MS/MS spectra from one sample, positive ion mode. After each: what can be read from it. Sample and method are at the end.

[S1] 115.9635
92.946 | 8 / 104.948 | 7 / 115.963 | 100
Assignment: Reads as inorganic or metal-containing ion. This scan alone may not settle the call. Observed at 10.0 min.

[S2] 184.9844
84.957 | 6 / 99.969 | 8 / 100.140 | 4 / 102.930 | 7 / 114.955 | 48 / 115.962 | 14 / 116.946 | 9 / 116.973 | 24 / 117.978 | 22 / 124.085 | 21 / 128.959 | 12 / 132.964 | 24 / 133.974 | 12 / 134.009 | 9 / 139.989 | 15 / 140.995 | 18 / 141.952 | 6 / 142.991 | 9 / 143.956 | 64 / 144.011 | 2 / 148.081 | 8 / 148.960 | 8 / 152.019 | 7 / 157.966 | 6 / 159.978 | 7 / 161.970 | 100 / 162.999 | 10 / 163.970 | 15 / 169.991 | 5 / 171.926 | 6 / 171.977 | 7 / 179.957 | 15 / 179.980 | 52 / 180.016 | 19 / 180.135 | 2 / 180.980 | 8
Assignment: Reads as inorganic or metal-containing ion. This scan alone may not settle the call. Observed at 10.0 min.

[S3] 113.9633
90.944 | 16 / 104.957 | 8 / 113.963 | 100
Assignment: Probably not a sample metabolite as such: iron adduct ion, FeC2H4NO+. This scan alone may not settle the call. Observed at 10.0 min.

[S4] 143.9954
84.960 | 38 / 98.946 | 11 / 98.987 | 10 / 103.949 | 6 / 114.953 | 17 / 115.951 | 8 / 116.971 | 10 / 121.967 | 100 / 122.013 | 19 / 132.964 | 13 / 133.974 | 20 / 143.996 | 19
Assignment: Reads as inorganic or metal-containing ion. This scan alone may not settle the call. Observed at 10.0 min.

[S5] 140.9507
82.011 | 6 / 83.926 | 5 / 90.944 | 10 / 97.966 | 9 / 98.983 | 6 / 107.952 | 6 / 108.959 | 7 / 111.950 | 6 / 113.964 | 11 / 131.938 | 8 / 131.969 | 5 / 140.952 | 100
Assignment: Reads as inorganic or metal-containing ion. This scan alone may not settle the call. Observed at 10.0 min.

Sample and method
Source: Staphylococcus aureus
Acquired on: maXis
Study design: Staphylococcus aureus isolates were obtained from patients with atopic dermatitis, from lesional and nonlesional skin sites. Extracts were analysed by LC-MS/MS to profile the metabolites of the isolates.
Sample metadata: clinical group: atopic dermatitis; material: bacterial isolate extract; extract: ethyl acetate/methanol 50/50, SPE Oasis HLB
Title: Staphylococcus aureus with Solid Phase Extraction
Keywords: metabolomics, LC-MS
